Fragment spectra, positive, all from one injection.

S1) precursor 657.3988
360.192, 100% [C19H26N3O4+]; 263.140, 67% [C14H19N2O3+]; 70.066, 51% [C4H8N+]; 199.145, 14% [C10H19N2O2+]; 72.082, 12% [C4H10N+];
171.150, 10% [C9H19N2O+]; 197.129, 7% [C10H17N2O2+]; 126.055, 6% [C6H8NO2+]; 459.262, 4% [C24H35N4O5+ loss of C10H18N2O2]
-> Tentatively CC(C)C(N)C(=O)NC(C(=O)NC(C(=O)N1CCCC1C(=O)N1CCCC1C(=O)NC(Cc1ccccc1)C(=O)O)C(C)C)C(C)C or a related isomer (C34H52N6O7, [M+H]+). Class: Polypeptides. (p = 0.68). RT = 9.4 min.
Chance of each structure for C34H52N6O7 [M+H]+: CC(C)C(N)C(=O)NC(C(=O)NC(C(=O)N1CCCC1C(=O)N1CCCC1C(=O)NC(Cc1ccccc1)C(=O)O)C(C)C)C(C)C: 68% | other: 32%

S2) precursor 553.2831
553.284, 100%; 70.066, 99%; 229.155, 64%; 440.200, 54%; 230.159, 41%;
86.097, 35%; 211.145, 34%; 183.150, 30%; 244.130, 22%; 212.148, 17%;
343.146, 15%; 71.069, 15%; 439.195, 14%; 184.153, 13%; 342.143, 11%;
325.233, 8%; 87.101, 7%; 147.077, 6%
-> By mass alone: 147.077 C5H11N2O3+, 86.097 C5H12N+. Commonly read as 86.097 (leucine or isoleucine immonium), though other structures fit. RT = 9.4 min

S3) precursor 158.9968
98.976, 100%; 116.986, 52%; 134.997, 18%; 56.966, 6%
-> Likely inorganic or metal-containing ion. (p = 0.80). RT = 9.4 min

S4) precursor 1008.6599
86.097, 100% [C5H12N+]; 199.181, 33% [C11H23N2O+]; 685.455, 12%; 84.045, 12% [C4H6NO+]; 70.066, 12% [C4H8N+];
328.187, 11% [C13H24N6O4+•]; 227.176, 10% [C12H23N2O2+]; 229.156, 9% [C11H21N2O3+]; 658.783, 8%; 72.082, 8% [C4H10N+];
190.207, 7%; 255.182, 7% [C12H23N4O2+]; 555.115, 7%; 453.071, 6%; 185.165, 6% [C10H21N2O+];
424.384, 6%; 467.306, 6%; 112.865, 6%
-> Ion C51H90N7O13+, likely [M+H]+ of C51H89N7O13; structure open. Class: Peptidomimetics. (p = 0.82). RT = 9.4 min.
Chance of each structure for C51H89N7O13 [M+H]+: Surfactin A, CC(C)CCCCCCCC1CC(=O)NC(CCC(=O)O)C(=O)NC(CC(C)C)C(=O)NC(CC(C)C)C(=O)NC(C(C)C)C(=O)NC(CC(=O)O)C(=O)NC(CC(C)C)C(=O)NC(CC(C)C)C(=O)O1: 26% | Gageostatin C, CCC(C)CC(C)CCCC=CC(=O)NC(CCC(=O)O)C(=O)NC(CC(C)C)C(=O)NC(CC(C)C)C(=O)NC(C(=O)NC(CC(=O)O)C(=O)NC(CC(C)C)C(=O)NC(CC(C)C)C(=O)O)C(C)C: 7% | CCC(C)CCCCCCC1CC(=O)NC(CCC(=O)O)C(=O)NC(CC(C)C)C(=O)NC(CC(C)C)C(=O)NC(C(C)C)C(=O)NC(CC(=O)O)C(=O)NC(CC(C)C)C(=O)NC(CC(C)C)C(=O)O1: 5% | CCCCCCCCCCCCC1OC(=O)C(CC(C)C)NC(=O)C(CC(C)C)NC(=O)C(CC(=O)O)NC(=O)C(C(C)C)NC(=O)C(CC(C)C)NC(=O)C(C(C)C)NC(=O)C(CCC(=O)O)NC1=O: 4% | CCC(C)C1NC(=O)C(CC(C)C)NC(=O)C(CC(=O)O)NC(=O)C(C(C)C)NC(=O)C(CC(C)C)NC(=O)C(CC(C)C)NC(=O)C(CCC(=O)O)NC(=O)CC(CCCCCCCC(C)C)OC1=O: 4% | other: 54%

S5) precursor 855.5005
360.193, 100% [C19H26N3O4+]; 70.066, 43% [C4H8N+]; 263.140, 37% [C14H19N2O3+]; 298.176, 25% [C14H24N3O4+]; 197.129, 25% [C10H17N2O2+];
397.246, 23%; 72.082, 21% [C4H10N+]; 496.315, 21%; 169.134, 16% [C9H17N2O+]; 296.198, 14% [C15H26N3O3+];
199.108, 11% [C9H15N2O3+]; 468.320, 5% [C23H42N5O5+]; 369.250, 4%
-> Tentatively CC(C)C(NC(=O)C(NC(=O)C1CCCN1C(=O)C(N)C(C)O)C(C)C)C(=O)NC(C(=O)N1CCCC1C(=O)N1CCCC1C(=O)NC(Cc1ccccc1)C(=O)O)C(C)C or a related isomer (C43H66N8O10, [M+H]+). Class: Polypeptides. (p = 0.51). RT = 9.4 min.
Chance of each structure for C43H66N8O10 [M+H]+: CC(C)C(NC(=O)C(NC(=O)C1CCCN1C(=O)C(N)C(C)O)C(C)C)C(=O)NC(C(=O)N1CCCC1C(=O)N1CCCC1C(=O)NC(Cc1ccccc1)C(=O)O)C(C)C: 51% | other: 49%

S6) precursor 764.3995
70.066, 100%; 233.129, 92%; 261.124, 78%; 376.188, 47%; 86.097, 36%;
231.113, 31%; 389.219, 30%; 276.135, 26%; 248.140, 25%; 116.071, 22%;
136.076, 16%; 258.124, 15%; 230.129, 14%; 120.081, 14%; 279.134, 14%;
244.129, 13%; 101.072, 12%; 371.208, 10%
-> By mass alone: 136.076 C8H10NO+, 120.081 C8H10N+, 116.071 C5H10NO2+, 101.072 C4H9N2O+, 86.097 C5H12N+. Commonly read as 136.076 (tyrosine immonium), 86.097 (leucine or isoleucine immonium), though other structures fit. RT = 9.4 min

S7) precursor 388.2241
70.066, 100% [C4H8N+]; 167.155, 72% [C10H19N2+]; 195.150, 51% [C11H19N2O+ loss of C10H11NO3]; 98.097, 44% [C6H12N+]; 223.145, 43% [C12H19N2O2+ loss of C9H11NO2];
86.097, 40% [C5H12N+]; 84.082, 26% [C5H10N+]; 388.223, 14% [C21H30N3O4+ precursor]; 229.155, 13% [C11H21N2O3+ loss of C10H9NO]; 225.098, 9%;
291.171, 8% [C16H23N2O3+ loss of C5H7NO]; 72.082, 7% [C4H10N+]; 338.183, 7%; 116.071, 5% [C5H10NO2+]; 136.076, 4% [C8H10NO+]
-> Best ion formula, uncertain: C21H30N3O4+. (p = 0.65). RT = 9.4 min

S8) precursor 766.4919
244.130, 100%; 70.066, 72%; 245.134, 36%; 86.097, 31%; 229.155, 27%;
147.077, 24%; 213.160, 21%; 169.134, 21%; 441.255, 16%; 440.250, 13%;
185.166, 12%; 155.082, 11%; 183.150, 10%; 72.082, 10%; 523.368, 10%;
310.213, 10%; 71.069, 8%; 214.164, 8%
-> Best ion formula, uncertain: C37H65N8O9+. What was isolated is the M+1 isotope of that ion. (p = 0.58). RT = 9.4 min

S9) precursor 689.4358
229.155, 100% [C11H21N2O3+]; 110.072, 41% [C5H8N3+]; 223.156, 41% [C11H19N4O+]; 70.066, 41% [C4H8N+]; 251.151, 38%;
439.293, 18% [C22H39N4O5+]; 689.436, 18% [C34H57N8O7+ precursor]; 183.150, 11% [C10H19N2O+]; 178.134, 11% [C10H16N3+]; 461.289, 11% [C23H37N6O4+];
211.144, 8% [C11H19N2O2+]; 86.097, 6% [C5H12N+]; 138.066, 5% [C6H8N3O+]; 206.129, 4% [C11H16N3O+]
-> Tentatively CC(C)CC(NC(=O)C1CCCN1C(=O)C(CC(C)C)NC(=O)C1CCCN1C(=O)C(CC(C)C)NC(=O)C(N)Cc1cnc[nH]1)C(=O)O or a related isomer (C34H56N8O7, [M+H]+). (p = 0.51). RT = 9.4 min.
Chance of each structure for C34H56N8O7 [M+H]+: CC(C)CC(NC(=O)C1CCCN1C(=O)C(CC(C)C)NC(=O)C1CCCN1C(=O)C(CC(C)C)NC(=O)C(N)Cc1cnc[nH]1)C(=O)O: 31% | CC(C)CC(N)C(=O)NC(Cc1cnc[nH]1)C(=O)NC(CC(C)C)C(=O)N1CCCC1C(=O)NC(CC(C)C)C(=O)N1CCCC1C(=O)O: 4% | other: 65%

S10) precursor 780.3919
780.393, 100% [C37H55N7NaO10+ precursor]; 681.325, 47%; 409.222, 34%; 70.066, 32% [C4H8N+]; 552.281, 28%;
455.229, 13%; 120.081, 8% [C8H10N+]; 339.209, 7%; 587.019, 7%; 231.007, 6%;
244.130, 6%; 267.897, 6%; 66.054, 6%; 262.154, 6% [C12H21N3NaO2+]; 154.178, 6%;
154.171, 5%; 63.072, 5%
-> Ion C37H55N7NaO10+, likely [M+Na]+ of C37H55N7O10; structure open. (p = 0.83). RT = 9.5 min

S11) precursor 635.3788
223.145, 100% [C12H19N2O2+]; 167.155, 84% [C10H19N2+]; 425.240, 55% [C20H33N4O6+]; 195.150, 49% [C11H19N2O+]; 70.066, 28% [C4H8N+];
328.187, 25% [C15H26N3O5+]; 84.081, 23% [C5H10N+]; 635.378, 23% [C31H51N6O8+ precursor]; 98.097, 20% [C6H12N+]; 231.135, 9% [C10H19N2O4+];
320.197, 8%; 211.109, 8% [C10H15N2O3+]; 86.097, 8% [C5H12N+]; 308.162, 4% [C15H22N3O4+]
-> Ion C31H51N6O8+, likely [M+H]+ of C31H50N6O8; structure open. (p = 0.83). RT = 9.5 min

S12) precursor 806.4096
245.114, 100% [C10H17N2O5+]; 70.066, 56% [C4H8N+]; 120.081, 26% [C8H10N+]; 217.134, 20% [C13H17N2O+]; 489.236, 18% [C24H33N4O7+];
219.150, 12% [C13H19N2O+]; 169.098, 10% [C8H13N2O2+]; 247.145, 9% [C14H19N2O2+]; 141.102, 6% [C7H13N2O+]; 560.273, 5% [C27H38N5O8+]
-> [M+H]+ of C41H55N7O10; probably CC(NC(=O)C(NC(=O)C(N)Cc1ccccc1)C(C)C)C(=O)N1CCCC1C(=O)NC(Cc1ccccc1)C(=O)N1CCCC1C(=O)NC(CCC(=O)O)C(=O)O or a near isomer. Class: Carboxylic acids and derivatives. (p = 0.74). RT = 9.5 min.
Chance of each structure for C41H55N7O10 [M+H]+: CC(NC(=O)C(NC(=O)C(N)Cc1ccccc1)C(C)C)C(=O)N1CCCC1C(=O)NC(Cc1ccccc1)C(=O)N1CCCC1C(=O)NC(CCC(=O)O)C(=O)O: 74% | other: 26%

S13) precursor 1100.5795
594.326, 100%; 337.224, 96%; 183.150, 70% [C10H19N2O+]; 365.219, 63%; 155.082, 57% [C7H11N2O2+];
230.114, 53% [C9H16N3O4+]; 1100.579, 50% [C55H78N11O13+ precursor]; 252.135, 34% [C12H18N3O3+]; 217.134, 33% [C13H17N2O+]; 838.446, 33%;
871.472, 23%; 245.129, 19% [C14H17N2O2+]; 240.171, 18% [C12H22N3O2+]; 235.145, 17% [C13H19N2O2+]; 263.139, 16% [C14H19N2O3+];
136.076, 15% [C8H10NO+]; 609.341, 13%; 577.299, 12%
-> Ion formula C55H78N11O13+; adduct and structure open. Class: Carboxylic acids and derivatives. (p = 0.98). RT = 9.5 min

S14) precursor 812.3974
812.397, 100% [C41H55N7NaO9+ precursor]; 70.066, 36% [C4H8N+]; 699.311, 35%; 292.126, 20% [C9H18N5O6+]; 629.387, 7%;
191.872, 7%; 195.075, 7% [C7H12N2NaO3+]; 159.061, 6%; 253.993, 6%; 519.348, 6%;
624.829, 6%; 85.885, 6%; 219.056, 6%; 194.931, 6%; 293.300, 6%;
76.953, 6%; 78.037, 6%; 66.928, 5%
-> Tentatively CCC(C)C(NC(=O)C1CCCN1C(=O)CNC(=O)C1CCCN1C(=O)C(Cc1ccccc1)NC(=O)C1CCCN1C(=O)C(N)Cc1ccc(O)cc1)C(=O)O or a related isomer (C41H55N7O9, [M+Na]+). This scan alone may not settle the call. (p = 0.58). RT = 9.5 min.
Chance of each structure for C41H55N7O9 [M+Na]+: CCC(C)C(NC(=O)C1CCCN1C(=O)CNC(=O)C1CCCN1C(=O)C(Cc1ccccc1)NC(=O)C1CCCN1C(=O)C(N)Cc1ccc(O)cc1)C(=O)O: 58% | CC(C)CC(NC(=O)C1CCCN1C(=O)CNC(=O)C1CCCN1C(=O)C(Cc1ccccc1)NC(=O)C1CCCN1C(=O)C(N)Cc1ccc(O)cc1)C(=O)O (in silico): 3% | other: 39%

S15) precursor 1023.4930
1023.493, 100% [C50H68N10NaO12+ precursor]; 1006.468, 35% [C50H65N9NaO12+ loss of NH3]; 86.097, 23% [C5H12N+]; 766.391, 13%; 934.478, 11%;
909.451, 6%; 201.125, 4% [C9H17N2O3+]; 763.378, 4%; 502.267, 4%; 868.290, 4%;
527.294, 3%; 620.387, 3%; 583.100, 3%; 462.236, 3%; 162.833, 3%;
370.209, 3%; 154.047, 3%; 163.061, 3%
-> Ion C50H68N10NaO12+, likely [M+Na]+ of C50H68N10O12; structure open. Class: Carboxylic acids and derivatives. This scan alone may not settle the call. (p = 0.80). RT = 9.5 min

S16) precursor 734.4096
70.066, 100% [C4H8N+]; 413.240, 58%; 86.097, 23% [C5H12N+]; 316.188, 12% [C14H26N3O5+]; 199.108, 12% [C9H15N2O3+];
296.161, 11% [C14H22N3O4+]; 278.150, 11% [C14H20N3O3+]; 268.166, 8% [C13H22N3O3+]; 395.230, 8%; 391.235, 7%;
171.113, 7% [C8H15N2O2+]; 244.130, 6% [C10H18N3O4+]; 219.134, 5% [C9H19N2O4+]; 419.229, 5%; 314.171, 5%;
126.056, 5% [C6H8NO2+]; 211.145, 4% [C11H19N2O2+]; 98.061, 4% [C5H8NO+]
-> Best ion formula, uncertain: C35H56N7O10+. (p = 0.59). RT = 9.5 min

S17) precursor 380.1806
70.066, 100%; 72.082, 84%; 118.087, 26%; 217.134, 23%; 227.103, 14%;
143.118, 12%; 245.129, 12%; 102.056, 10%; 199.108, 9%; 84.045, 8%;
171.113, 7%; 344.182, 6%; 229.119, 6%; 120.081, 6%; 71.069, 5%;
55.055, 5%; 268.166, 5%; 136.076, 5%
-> By mass alone: 171.113 C8H15N2O2+, 143.118 C7H15N2O+, 120.081 C8H10N+, 118.087 C5H12NO2+, 102.056 C4H8NO2+, 84.045 C4H6NO+. RT = 9.5 min

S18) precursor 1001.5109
70.066, 100% [C4H8N+]; 1001.510, 93% [C50H69N10O12+ precursor]; 337.224, 87%; 183.150, 76% [C10H19N2O+]; 155.082, 70% [C7H11N2O2+];
230.114, 65% [C9H16N3O4+]; 594.326, 46%; 365.219, 45%; 252.135, 35% [C12H18N3O3+]; 136.076, 27% [C8H10NO+];
233.129, 24% [C13H17N2O2+]; 120.081, 23% [C8H10N+]; 261.124, 18% [C14H17N2O3+]; 240.171, 17% [C12H22N3O2+]; 217.134, 16% [C13H17N2O+];
772.404, 15%; 390.182, 12% [C23H24N3O3+]; 245.129, 11% [C14H17N2O2+]
-> Tentatively CCC(C)C(NC(=O)C1CCCN1C(=O)CNC(=O)C1CCCN1C(=O)C(Cc1ccccc1)NC(=O)C1CCCN1C(=O)C(N)Cc1ccc(O)cc1)C(=O)N1CCCC1C(=O)NC(CC(N)=O)C(=O)O or a related isomer (C50H68N10O12, [M+H]+). (p = 0.51). RT = 9.5 min.
Chance of each structure for C50H68N10O12 [M+H]+: CCC(C)C(NC(=O)C1CCCN1C(=O)CNC(=O)C1CCCN1C(=O)C(Cc1ccccc1)NC(=O)C1CCCN1C(=O)C(N)Cc1ccc(O)cc1)C(=O)N1CCCC1C(=O)NC(CC(N)=O)C(=O)O: 41% | other: 59%

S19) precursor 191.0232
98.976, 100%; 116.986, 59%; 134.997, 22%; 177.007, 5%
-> Reads as calcium adduct ion (CaC5H11O5+). (p = 0.88). RT = 9.5 min

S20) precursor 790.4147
229.155, 100% [C11H21N2O3+]; 70.066, 85% [C4H8N+]; 383.230, 56%; 155.082, 35% [C7H11N2O2+]; 286.177, 28% [C13H24N3O4+];
120.081, 27% [C8H10N+]; 233.129, 26% [C13H17N2O2+]; 136.076, 25% [C8H10NO+]; 790.416, 24% [C41H56N7O9+ precursor]; 261.124, 19% [C14H17N2O3+];
127.087, 15% [C6H11N2O+]; 217.134, 14% [C13H17N2O+]; 530.298, 8% [C27H40N5O6+]; 245.129, 7% [C14H17N2O2+]; 408.193, 7% [C23H26N3O4+];
183.150, 6% [C10H19N2O+]; 252.135, 6% [C12H18N3O3+]; 337.224, 6%
-> [M+H]+ of C41H55N7O9; probably CCC(C)C(NC(=O)C1CCCN1C(=O)CNC(=O)C1CCCN1C(=O)C(Cc1ccccc1)NC(=O)C1CCCN1C(=O)C(N)Cc1ccc(O)cc1)C(=O)O or a near isomer. (p = 0.72). RT = 9.5 min.
Chance of each structure for C41H55N7O9 [M+H]+: CCC(C)C(NC(=O)C1CCCN1C(=O)CNC(=O)C1CCCN1C(=O)C(Cc1ccccc1)NC(=O)C1CCCN1C(=O)C(N)Cc1ccc(O)cc1)C(=O)O: 72% | other: 28%

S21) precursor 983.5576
360.193, 100% [C19H26N3O4+]; 263.140, 43% [C14H19N2O3+]; 197.129, 39% [C10H17N2O2+]; 70.066, 35% [C4H8N+]; 169.134, 32% [C9H17N2O+];
296.197, 28% [C15H26N3O3+]; 624.373, 26%; 606.362, 22%; 525.304, 10%; 212.103, 10% [C9H14N3O3+];
395.266, 10%; 409.209, 9%; 507.294, 9%; 72.082, 7% [C4H10N+]; 508.277, 7%;
230.114, 5% [C9H16N3O4+]; 408.225, 5%; 381.214, 5%
-> Ion C48H75N10O12+, likely [M+H]+ of C48H74N10O12; structure open. Class: Polypeptides. (p = 0.81). RT = 9.5 min

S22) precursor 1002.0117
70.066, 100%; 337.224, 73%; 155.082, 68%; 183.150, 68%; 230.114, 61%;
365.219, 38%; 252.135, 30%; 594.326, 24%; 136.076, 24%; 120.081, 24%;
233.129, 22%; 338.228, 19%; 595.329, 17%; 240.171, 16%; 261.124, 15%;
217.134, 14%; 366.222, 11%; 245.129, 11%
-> By mass alone: 155.082 C7H11N2O2+, 136.076 C8H10NO+, 120.081 C8H10N+. Commonly read as 136.076 (tyrosine immonium), 120.081 (phenylalanine immonium), though other structures fit. RT = 9.5 min

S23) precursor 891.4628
70.066, 100% [C4H8N+]; 183.150, 59% [C10H19N2O+]; 155.082, 57% [C7H11N2O2+]; 484.277, 52%; 337.224, 45% [C17H29N4O3+];
891.460, 43% [C45H63N8O11+ precursor]; 365.219, 31%; 233.129, 24% [C13H17N2O2+]; 211.145, 23% [C11H19N2O2+]; 136.076, 22% [C8H10NO+];
120.081, 22% [C8H10N+]; 330.203, 20% [C15H28N3O5+]; 240.171, 18% [C12H22N3O2+]; 261.124, 16% [C14H17N2O3+]; 217.134, 15% [C13H17N2O+];
86.097, 14% [C5H12N+]; 127.087, 13% [C6H11N2O+]; 390.182, 12% [C23H24N3O3+]
-> Ion C45H63N8O11+, likely [M+H]+ of C45H62N8O11; structure open. Class: Carboxylic acids and derivatives. (p = 0.84). RT = 9.5 min.
Chance of each structure for C45H62N8O11 [M+H]+: CCC(C)C(NC(=O)C1CCCN1C(=O)CNC(=O)C1CCCN1C(=O)C(Cc1ccccc1)NC(=O)C1CCCN1C(=O)C(N)Cc1ccc(O)cc1)C(=O)NC(C(=O)O)C(C)O (in silico): 13% | other: 87%

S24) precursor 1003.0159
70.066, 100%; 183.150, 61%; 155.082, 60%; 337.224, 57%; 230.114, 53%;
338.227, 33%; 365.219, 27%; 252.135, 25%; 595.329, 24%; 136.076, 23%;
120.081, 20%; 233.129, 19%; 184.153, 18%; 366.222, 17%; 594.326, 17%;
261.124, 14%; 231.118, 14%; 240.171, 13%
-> By mass alone: 155.082 C7H11N2O2+, 136.076 C8H10NO+, 120.081 C8H10N+. Commonly read as 136.076 (tyrosine immonium), 120.081 (phenylalanine immonium), though other structures fit. RT = 9.6 min

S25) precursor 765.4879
244.130, 100% [C10H18N3O4+]; 70.066, 48% [C4H8N+]; 86.097, 24% [C5H12N+]; 147.077, 21% [C5H11N2O3+]; 213.160, 18% [C11H21N2O2+];
440.252, 16% [C20H34N5O6+]; 169.134, 15% [C9H17N2O+]; 211.145, 11% [C11H19N2O2+]; 185.165, 11% [C10H21N2O+]; 233.129, 10% [C13H17N2O2+];
310.213, 9% [C16H28N3O3+]; 261.124, 9% [C14H17N2O3+]; 197.129, 7% [C10H17N2O2+]; 72.082, 7% [C4H10N+]; 227.103, 6% [C10H15N2O4+];
234.133, 5%; 423.298, 5%; 183.150, 5% [C10H19N2O+]
-> Ion C37H65N8O9+, likely [M+H]+ of C37H64N8O9; structure open. (p = 0.75). RT = 9.6 min

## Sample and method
Organism or sample type: Pseudomonas vranovensis
Instrument: Q Exactive
Preparation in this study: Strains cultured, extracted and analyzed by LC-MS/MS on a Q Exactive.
Strain: T-26
Project: Tiny Earth JGI strains Batch 1
